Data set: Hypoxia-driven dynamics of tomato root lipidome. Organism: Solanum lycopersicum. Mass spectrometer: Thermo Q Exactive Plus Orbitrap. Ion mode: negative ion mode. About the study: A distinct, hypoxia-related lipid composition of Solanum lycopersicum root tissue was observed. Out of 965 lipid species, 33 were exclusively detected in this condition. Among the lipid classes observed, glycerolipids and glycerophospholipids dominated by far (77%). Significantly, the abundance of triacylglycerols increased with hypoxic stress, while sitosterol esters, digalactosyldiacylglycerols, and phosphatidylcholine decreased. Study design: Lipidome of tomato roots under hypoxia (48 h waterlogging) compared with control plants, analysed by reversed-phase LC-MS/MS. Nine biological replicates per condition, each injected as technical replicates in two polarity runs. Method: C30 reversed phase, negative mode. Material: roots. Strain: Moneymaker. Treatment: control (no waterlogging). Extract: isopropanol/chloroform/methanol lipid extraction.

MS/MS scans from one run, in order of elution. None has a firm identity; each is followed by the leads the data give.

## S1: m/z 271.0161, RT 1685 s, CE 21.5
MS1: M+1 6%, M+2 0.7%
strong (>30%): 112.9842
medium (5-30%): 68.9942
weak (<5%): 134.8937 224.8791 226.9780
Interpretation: Likely inorganic or metal-containing ion. (p = 0.80)

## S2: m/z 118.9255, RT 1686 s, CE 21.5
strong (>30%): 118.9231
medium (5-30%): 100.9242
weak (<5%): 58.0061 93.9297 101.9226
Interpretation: Likely inorganic or metal-containing ion. (p = 0.65)

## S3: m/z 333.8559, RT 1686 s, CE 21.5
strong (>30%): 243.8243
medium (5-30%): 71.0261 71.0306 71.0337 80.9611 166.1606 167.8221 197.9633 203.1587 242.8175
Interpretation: Likely inorganic or metal-containing ion. This scan alone may not settle the call. (p = 0.78)

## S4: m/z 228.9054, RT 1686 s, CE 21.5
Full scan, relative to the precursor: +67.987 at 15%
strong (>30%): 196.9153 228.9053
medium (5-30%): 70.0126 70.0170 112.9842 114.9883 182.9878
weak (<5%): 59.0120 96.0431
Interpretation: Likely inorganic or metal-containing ion. (p = 0.80)

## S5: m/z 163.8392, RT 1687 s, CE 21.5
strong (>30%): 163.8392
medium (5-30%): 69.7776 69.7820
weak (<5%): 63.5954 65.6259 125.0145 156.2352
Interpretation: Likely inorganic or metal-containing ion. This scan alone may not settle the call. (p = 0.78)

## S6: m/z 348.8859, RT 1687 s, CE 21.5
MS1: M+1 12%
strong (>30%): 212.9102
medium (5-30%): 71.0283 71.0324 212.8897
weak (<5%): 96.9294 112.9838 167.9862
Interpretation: Likely inorganic or metal-containing ion. (p = 0.80)

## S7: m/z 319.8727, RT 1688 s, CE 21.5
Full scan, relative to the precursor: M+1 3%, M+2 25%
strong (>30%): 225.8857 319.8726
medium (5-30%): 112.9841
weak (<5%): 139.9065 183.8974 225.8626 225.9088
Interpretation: Likely inorganic or metal-containing ion. (p = 0.80)

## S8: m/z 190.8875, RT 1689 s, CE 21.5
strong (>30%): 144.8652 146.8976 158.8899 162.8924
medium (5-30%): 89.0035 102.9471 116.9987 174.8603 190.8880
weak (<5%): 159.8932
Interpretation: Likely inorganic or metal-containing ion. (p = 0.80) The spectrum may be mixed.

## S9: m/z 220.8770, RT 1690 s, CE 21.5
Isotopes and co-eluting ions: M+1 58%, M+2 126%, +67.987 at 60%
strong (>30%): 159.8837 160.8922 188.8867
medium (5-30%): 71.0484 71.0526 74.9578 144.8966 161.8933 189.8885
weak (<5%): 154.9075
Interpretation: Likely inorganic or metal-containing ion. (p = 0.80)

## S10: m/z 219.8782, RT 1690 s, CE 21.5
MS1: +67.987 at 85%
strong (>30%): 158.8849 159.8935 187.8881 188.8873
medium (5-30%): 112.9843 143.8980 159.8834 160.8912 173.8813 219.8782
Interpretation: Likely inorganic or metal-containing ion. (p = 0.80)

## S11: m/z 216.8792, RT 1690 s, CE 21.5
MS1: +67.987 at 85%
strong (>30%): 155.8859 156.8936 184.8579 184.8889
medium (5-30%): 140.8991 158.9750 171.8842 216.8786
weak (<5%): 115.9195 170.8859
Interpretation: Likely inorganic or metal-containing ion. (p = 0.80)

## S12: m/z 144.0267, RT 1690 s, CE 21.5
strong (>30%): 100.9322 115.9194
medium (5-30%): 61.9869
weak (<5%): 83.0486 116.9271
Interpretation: Likely inorganic or metal-containing ion. (p = 0.80)

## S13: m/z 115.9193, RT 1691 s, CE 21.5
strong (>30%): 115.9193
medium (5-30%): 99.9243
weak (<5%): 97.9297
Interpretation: Likely inorganic or metal-containing ion. This scan alone may not settle the call. (p = 0.78)

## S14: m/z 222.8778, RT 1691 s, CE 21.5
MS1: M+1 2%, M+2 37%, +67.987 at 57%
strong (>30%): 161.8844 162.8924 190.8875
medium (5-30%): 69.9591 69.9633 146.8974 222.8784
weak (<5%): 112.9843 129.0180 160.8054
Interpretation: Likely inorganic or metal-containing ion. (p = 0.80)

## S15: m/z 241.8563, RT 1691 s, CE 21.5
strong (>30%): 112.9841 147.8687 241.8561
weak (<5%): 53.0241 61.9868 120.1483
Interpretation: Likely inorganic or metal-containing ion. This scan alone may not settle the call. (p = 0.78)

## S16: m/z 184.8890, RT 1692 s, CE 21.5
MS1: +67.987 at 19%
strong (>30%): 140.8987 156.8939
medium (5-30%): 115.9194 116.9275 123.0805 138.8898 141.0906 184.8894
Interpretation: Precursor loses CO to 156.8939, CO2 to 140.8987.

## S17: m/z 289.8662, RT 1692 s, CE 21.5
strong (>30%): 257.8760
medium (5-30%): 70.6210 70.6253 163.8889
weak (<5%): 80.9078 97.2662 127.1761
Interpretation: Likely inorganic or metal-containing ion. This scan alone may not settle the call. (p = 0.78)

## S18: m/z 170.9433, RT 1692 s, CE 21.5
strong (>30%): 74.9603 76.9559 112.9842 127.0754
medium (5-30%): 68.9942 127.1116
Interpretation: Likely inorganic or metal-containing ion. (p = 0.80) The spectrum may be mixed.

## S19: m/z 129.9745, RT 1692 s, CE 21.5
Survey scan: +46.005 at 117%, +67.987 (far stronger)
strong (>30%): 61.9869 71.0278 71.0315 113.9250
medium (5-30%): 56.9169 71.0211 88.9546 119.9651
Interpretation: Likely inorganic or metal-containing ion. This scan alone may not settle the call. (p = 0.64)

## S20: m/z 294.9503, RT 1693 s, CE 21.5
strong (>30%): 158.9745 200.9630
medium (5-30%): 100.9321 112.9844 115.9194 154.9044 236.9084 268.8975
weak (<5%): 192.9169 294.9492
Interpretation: Likely inorganic or metal-containing ion. (p = 0.80)

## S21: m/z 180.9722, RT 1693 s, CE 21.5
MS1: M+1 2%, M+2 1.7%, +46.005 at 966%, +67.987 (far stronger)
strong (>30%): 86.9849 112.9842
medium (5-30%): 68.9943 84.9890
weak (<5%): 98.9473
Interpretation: Likely inorganic or metal-containing ion. (p = 0.80)

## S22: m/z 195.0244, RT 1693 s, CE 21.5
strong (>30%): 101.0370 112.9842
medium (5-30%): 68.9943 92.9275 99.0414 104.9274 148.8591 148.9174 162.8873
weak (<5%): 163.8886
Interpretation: Likely inorganic or metal-containing ion. (p = 0.80) The spectrum may be mixed.

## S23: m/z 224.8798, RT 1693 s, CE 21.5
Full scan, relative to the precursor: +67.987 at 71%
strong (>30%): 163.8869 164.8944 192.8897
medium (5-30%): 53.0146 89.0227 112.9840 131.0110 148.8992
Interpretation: Likely inorganic or metal-containing ion. (p = 0.80)

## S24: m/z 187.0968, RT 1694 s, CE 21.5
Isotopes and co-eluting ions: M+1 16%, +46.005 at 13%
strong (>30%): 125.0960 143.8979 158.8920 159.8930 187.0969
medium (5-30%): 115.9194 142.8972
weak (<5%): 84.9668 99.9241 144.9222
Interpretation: Likely inorganic or metal-containing ion. This scan alone may not settle the call. (p = 0.78)

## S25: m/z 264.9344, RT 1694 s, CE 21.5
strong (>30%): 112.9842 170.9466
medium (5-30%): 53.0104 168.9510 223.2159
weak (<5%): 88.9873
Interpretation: Likely inorganic or metal-containing ion. (p = 0.80)

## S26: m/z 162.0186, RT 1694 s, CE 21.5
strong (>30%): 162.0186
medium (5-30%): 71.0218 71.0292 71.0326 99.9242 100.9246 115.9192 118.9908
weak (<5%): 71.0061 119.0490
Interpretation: Likely inorganic or metal-containing ion. This scan alone may not settle the call. (p = 0.78) The spectrum may be mixed.

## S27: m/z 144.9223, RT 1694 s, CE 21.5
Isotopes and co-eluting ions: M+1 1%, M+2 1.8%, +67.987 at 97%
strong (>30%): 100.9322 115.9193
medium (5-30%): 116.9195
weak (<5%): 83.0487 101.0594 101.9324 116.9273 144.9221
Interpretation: Likely inorganic or metal-containing ion. (p = 0.80)

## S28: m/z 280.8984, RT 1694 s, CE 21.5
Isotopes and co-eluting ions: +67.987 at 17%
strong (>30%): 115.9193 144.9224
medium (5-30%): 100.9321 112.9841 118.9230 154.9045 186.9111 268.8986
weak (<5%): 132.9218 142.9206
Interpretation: Likely inorganic or metal-containing ion. (p = 0.80)

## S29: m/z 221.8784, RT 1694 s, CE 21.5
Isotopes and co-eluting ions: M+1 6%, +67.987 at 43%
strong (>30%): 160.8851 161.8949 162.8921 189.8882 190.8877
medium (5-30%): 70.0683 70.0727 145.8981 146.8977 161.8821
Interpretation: Likely inorganic or metal-containing ion. (p = 0.80)

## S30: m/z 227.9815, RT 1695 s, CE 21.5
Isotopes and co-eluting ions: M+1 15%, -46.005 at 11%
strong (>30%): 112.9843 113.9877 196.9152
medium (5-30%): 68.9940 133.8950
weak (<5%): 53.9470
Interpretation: Likely inorganic or metal-containing ion. (p = 0.80)

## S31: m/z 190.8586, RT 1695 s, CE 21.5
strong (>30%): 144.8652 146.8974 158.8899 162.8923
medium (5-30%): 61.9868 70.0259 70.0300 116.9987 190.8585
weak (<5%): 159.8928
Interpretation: Likely inorganic or metal-containing ion. (p = 0.80) The spectrum may be mixed.

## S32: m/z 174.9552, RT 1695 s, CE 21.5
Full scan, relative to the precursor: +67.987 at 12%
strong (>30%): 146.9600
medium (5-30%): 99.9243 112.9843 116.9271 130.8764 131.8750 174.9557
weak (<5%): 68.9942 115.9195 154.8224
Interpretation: Likely inorganic or metal-containing ion. This scan alone may not settle the call. (p = 0.78)

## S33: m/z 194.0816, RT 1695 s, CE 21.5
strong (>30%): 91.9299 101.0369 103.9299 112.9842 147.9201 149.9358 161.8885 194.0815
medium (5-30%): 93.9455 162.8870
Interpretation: Likely inorganic or metal-containing ion. (p = 0.80) The spectrum may be mixed.

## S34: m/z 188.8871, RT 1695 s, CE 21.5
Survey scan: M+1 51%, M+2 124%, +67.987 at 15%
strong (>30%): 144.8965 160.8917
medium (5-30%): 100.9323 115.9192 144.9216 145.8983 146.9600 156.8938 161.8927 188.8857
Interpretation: Likely inorganic or metal-containing ion. (p = 0.80)
